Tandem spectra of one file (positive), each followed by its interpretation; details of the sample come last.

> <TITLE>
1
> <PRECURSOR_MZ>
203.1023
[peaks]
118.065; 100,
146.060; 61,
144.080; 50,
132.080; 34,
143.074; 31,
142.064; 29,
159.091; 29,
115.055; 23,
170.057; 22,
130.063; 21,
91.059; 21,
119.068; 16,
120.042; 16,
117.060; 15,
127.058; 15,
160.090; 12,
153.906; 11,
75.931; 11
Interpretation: Unassigned. Eluted at 1.2 min.

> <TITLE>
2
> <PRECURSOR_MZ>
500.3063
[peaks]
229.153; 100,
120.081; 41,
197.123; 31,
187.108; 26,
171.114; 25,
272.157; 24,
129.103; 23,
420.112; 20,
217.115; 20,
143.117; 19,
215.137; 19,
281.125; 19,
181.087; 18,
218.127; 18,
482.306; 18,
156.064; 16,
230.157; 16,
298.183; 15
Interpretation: Fragments with one fitting formula: 129.103 C6H13N2O+, 120.081 C8H10N+. Possible markers: 120.081 (phenylalanine immonium). Eluted at 3.3 min.

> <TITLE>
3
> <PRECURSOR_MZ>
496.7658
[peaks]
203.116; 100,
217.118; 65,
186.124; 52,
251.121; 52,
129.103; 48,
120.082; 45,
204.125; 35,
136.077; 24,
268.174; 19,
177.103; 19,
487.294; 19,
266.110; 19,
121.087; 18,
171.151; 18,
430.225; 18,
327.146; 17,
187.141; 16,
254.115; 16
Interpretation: Fragments with one fitting formula: 129.103 C6H13N2O+, 120.082 C8H10N+. Possible markers: 120.082 (phenylalanine immonium). Eluted at 3.4 min.

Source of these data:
Organism: Homo sapiens
Acquired on: maXis
Study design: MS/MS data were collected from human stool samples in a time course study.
Material: stool
Method: maXis instrument, MS/MS
Study: Human Stool Study from Human Stool
Accession: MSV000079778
